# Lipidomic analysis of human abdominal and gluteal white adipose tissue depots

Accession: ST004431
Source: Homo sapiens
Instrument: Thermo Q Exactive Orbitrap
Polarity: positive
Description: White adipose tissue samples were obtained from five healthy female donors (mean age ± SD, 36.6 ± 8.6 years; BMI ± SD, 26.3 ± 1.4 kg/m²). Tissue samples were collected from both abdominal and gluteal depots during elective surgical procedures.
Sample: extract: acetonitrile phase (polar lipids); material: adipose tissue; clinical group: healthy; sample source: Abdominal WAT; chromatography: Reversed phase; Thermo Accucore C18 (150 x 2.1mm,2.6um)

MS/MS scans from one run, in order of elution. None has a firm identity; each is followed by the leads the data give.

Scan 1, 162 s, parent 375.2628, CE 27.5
(57.0708,1) C4H9+;
(58.0661,1) C3H8N+;
(90.9774,1);
(96.9640,3);
(104.8604,1);
(123.1173,1) C9H15+;
(129.0190,2);
(139.0735,2) C6H12NaO2+;
(145.8152,1);
(163.2009,1);
(164.9210,6);
(171.1261,1);
(180.8956,1);
(201.0891,12) C11H14NaO2+;
(202.0974,1);
(222.8797,1);
(306.8528,4);
(334.7291,1);
(375.2636,100) C20H36N2NaO3+ (precursor)
Annotation?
Likely formula C20H36N2O3 ([M+Na]+, ion C20H36N2NaO3+). This ion alone may not settle the call. The spectrum may be mixed.

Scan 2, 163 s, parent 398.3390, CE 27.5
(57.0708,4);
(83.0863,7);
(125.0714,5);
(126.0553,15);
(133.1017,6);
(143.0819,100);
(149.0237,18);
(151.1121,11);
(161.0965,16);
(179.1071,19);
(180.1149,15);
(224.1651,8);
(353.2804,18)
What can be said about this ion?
Small ions: 151.1121 C10H15O+, 143.0819 C6H11N2O2+, 133.1017 C10H13+, 126.0553 C6H8NO2+, 125.0714 C6H9N2O+, 83.0863 C6H11+. Formula candidates: C22H44N3O3+ (94% of fragment height). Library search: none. The spectrum may be mixed.

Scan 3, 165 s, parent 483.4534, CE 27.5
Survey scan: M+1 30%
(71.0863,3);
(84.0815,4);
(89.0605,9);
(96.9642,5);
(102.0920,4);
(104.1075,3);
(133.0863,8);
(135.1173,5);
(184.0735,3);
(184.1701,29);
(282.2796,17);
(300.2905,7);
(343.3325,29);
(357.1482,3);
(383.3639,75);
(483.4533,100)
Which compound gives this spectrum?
Small ions: 135.1173 C10H15+, 133.0863 C6H13O3+, 89.0605 C4H9O2+, 84.0815 C5H10N+. No confident formula. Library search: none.

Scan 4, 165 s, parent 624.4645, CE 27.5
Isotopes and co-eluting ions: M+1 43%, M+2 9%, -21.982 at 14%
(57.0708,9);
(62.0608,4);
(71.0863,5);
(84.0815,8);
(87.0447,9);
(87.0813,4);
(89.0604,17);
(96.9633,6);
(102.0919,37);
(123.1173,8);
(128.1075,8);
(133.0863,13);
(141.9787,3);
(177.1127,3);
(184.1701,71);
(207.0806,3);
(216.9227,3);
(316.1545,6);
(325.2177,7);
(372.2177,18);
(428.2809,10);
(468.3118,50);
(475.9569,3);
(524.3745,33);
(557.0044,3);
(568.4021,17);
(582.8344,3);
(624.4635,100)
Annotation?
Precursor loses C4H8 to 568.4021. Small ions: 133.0863 C6H13O3+, 128.1075 C7H14NO+, 123.1173 C9H15+, 102.0919 C5H12NO+, 89.0604 C4H9O2+, 87.0447 C4H7O2+, 84.0815 C5H10N+, 71.0863 C5H11+, 62.0608 C2H8NO+. No confident formula. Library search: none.

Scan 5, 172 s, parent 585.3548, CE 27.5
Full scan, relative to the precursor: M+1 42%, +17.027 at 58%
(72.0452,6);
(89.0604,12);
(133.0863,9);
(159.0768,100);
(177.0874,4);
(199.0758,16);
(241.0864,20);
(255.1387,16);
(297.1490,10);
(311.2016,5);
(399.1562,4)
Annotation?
Formula candidates: C33H49N2O7+ (85% of fragment height). Assuming C33H49N2O7+: fragment formulas: 399.1562 C21H23N2O6+, 311.2016 C21H27O2+, 297.1490 C19H21O3+, 255.1387 C17H19O2+, 241.0864 C15H13O3+, 199.0758 C13H11O2+, 177.0874 C6H13N2O4+, 159.0768 C6H11N2O3+, 72.0452 C3H6NO+. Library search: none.

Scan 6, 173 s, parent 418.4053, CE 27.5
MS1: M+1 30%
(90.9773,6);
(96.9648,5);
(129.0551,6);
(147.0656,4);
(159.0769,6);
(200.2378,14) C13H30N+;
(201.1126,15);
(219.1748,100) C15H23O+
Annotation?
Tentative composition C28H52NO+.
Structure candidates for C28H51NO [M+H]+, most likely first: CCCCCCCCCCCCCNCc1cc(C(C)(C)C)c(O)c(C(C)(C)C)c1 (in silico): 0.12; none of these: 0.88

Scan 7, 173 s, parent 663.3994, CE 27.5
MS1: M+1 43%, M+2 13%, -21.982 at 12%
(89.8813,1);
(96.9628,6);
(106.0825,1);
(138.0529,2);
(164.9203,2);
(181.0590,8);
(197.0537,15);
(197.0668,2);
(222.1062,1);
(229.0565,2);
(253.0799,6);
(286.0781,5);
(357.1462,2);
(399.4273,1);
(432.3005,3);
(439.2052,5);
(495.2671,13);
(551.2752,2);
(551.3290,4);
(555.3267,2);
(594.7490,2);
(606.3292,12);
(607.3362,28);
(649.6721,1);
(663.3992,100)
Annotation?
Tentative composition C30H63O13S+. The call may need more than this one scan.

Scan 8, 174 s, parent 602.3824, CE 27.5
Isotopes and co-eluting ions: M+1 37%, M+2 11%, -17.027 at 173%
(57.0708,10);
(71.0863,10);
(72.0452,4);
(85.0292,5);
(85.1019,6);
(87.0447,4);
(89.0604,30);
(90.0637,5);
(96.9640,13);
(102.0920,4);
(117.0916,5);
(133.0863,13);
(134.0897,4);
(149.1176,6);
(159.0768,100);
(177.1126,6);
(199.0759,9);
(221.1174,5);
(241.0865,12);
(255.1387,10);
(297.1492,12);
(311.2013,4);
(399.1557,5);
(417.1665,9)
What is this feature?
Small ions: 159.0768 C6H11N2O3+, 149.1176 C7H17O3+, 133.0863 C6H13O3+, 89.0604 C4H9O2+, 85.1019 C6H13+, 85.0292 C4H5O2+, 71.0863 C5H11+. No confident formula. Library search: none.
